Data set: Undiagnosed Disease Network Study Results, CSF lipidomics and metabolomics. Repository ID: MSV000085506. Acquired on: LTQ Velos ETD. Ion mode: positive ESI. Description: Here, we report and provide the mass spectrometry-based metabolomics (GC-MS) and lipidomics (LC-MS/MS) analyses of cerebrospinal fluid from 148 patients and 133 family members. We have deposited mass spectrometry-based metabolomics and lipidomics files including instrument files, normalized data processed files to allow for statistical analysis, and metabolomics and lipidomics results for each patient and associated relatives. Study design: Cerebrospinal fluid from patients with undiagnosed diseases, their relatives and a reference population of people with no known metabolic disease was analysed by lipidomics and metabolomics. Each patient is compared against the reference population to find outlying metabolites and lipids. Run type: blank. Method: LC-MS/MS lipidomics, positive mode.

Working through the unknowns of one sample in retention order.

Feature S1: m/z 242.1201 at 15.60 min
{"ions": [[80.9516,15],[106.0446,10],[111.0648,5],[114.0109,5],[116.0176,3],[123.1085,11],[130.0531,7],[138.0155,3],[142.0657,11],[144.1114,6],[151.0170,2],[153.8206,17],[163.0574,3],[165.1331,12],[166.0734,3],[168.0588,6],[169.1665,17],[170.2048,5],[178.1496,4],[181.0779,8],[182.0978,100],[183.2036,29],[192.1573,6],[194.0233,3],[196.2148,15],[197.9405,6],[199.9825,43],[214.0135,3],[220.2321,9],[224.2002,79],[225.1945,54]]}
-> Precursor loses C2H4O2 to 182.0978. Low-mass fragments fit 142.0657 C10H8N+.

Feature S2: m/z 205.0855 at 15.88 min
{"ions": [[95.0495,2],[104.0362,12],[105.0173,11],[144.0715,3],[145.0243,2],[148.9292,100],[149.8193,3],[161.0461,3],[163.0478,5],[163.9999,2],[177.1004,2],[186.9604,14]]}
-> Composition C12H13O3+; not identified further. This scan alone may not settle the call. Much of the strong signal is not assigned to this ion.

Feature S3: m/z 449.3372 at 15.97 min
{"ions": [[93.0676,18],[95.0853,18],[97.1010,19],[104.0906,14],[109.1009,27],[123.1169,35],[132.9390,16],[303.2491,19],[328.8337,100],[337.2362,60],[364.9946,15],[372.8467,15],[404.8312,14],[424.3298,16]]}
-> Low-mass fragments fit 123.1169 C9H15+, 97.1010 C7H13+, 95.0853 C7H11+.

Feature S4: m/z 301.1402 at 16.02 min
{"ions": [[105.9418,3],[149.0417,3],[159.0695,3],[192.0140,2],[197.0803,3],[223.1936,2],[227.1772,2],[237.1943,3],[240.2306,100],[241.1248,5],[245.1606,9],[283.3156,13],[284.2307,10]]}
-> Composition C16H22NaO4+; not identified further. This ion alone may not settle the call.

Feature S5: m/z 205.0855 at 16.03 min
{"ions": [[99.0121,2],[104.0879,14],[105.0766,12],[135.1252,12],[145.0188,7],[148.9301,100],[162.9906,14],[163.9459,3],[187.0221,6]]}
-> Tentative composition C12H13O3+. This scan alone may not settle the call. Much of the strong signal is not assigned to this ion.

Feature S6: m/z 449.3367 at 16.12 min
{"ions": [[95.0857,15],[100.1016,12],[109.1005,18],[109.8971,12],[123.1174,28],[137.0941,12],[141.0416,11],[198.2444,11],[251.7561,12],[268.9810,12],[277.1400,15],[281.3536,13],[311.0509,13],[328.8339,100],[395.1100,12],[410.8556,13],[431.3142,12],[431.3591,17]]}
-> Low-mass fragments fit 123.1174 C9H15+, 95.0857 C7H11+.

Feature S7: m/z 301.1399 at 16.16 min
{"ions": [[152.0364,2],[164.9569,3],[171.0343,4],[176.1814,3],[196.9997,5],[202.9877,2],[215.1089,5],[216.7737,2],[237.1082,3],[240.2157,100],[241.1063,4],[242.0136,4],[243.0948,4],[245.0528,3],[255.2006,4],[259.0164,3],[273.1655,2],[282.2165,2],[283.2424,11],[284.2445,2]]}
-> Composition C16H22NaO4+; not identified further. This ion alone may not settle the call.

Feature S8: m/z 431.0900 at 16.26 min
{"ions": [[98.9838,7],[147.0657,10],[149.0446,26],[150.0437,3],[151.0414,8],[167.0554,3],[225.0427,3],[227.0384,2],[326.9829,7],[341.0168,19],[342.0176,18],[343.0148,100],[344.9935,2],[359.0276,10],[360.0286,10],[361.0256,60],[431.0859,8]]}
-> Likely inorganic or metal-containing ion. This scan alone may not settle the call. Estimated probability 0.72.

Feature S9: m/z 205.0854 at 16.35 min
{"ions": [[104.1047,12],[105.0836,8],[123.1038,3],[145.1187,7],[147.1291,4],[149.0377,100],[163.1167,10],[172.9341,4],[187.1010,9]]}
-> Tentative composition C12H13O3+. This scan alone may not settle the call.

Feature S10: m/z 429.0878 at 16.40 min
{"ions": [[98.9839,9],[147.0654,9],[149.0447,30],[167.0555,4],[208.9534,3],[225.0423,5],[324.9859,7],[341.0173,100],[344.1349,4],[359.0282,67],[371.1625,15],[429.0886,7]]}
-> Likely siloxane background ion. Estimated probability 0.95.

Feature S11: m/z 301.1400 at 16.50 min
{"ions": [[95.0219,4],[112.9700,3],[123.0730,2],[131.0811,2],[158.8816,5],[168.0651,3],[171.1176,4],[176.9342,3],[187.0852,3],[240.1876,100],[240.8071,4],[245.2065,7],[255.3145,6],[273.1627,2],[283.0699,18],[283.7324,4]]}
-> Composition C16H22NaO4+; not identified further. This ion alone may not settle the call.

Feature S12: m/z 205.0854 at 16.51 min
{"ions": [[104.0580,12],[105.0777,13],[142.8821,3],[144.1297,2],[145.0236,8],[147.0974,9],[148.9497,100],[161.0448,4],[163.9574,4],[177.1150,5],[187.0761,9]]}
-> Tentative composition C12H13O3+. This scan alone may not settle the call. Much of the strong signal is not assigned to this ion.

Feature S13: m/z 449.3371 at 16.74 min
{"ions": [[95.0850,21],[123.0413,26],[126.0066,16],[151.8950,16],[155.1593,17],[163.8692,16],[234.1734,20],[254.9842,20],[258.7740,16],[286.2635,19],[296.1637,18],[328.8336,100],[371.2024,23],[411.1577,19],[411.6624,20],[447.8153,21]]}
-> Tentative composition C26H45N2O4+. This scan alone may not settle the call.

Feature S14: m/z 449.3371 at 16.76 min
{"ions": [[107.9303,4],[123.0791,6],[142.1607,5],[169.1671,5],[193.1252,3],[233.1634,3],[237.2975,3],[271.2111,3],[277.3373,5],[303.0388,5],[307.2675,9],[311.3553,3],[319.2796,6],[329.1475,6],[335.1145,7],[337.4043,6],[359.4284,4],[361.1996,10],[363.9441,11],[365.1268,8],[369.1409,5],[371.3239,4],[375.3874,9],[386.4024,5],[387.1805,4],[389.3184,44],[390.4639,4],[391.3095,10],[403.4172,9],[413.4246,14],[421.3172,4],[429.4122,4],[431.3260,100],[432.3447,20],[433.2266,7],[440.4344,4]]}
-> Tentative composition C26H45N2O4+. Estimated probability 0.81.
Annotated peaks: 389.3184 C24H41N2O2+ (C2H4O2 lost); 431.3260 C26H43N2O3+ (H2O lost)

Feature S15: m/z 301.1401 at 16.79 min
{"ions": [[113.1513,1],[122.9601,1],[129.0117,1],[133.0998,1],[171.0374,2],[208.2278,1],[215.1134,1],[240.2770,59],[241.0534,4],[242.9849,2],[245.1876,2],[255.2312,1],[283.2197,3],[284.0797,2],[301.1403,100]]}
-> Composition C16H22NaO4+; not identified further. This ion alone may not settle the call.

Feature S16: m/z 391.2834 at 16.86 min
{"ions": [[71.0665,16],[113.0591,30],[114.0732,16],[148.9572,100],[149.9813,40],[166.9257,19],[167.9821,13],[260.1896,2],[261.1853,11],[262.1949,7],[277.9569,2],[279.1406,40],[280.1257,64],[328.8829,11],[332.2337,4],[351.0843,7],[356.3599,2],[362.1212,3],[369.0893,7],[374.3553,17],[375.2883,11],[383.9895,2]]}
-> Tentative composition C24H39O4+. This scan alone may not settle the call. Much of the strong signal is not assigned to this ion.
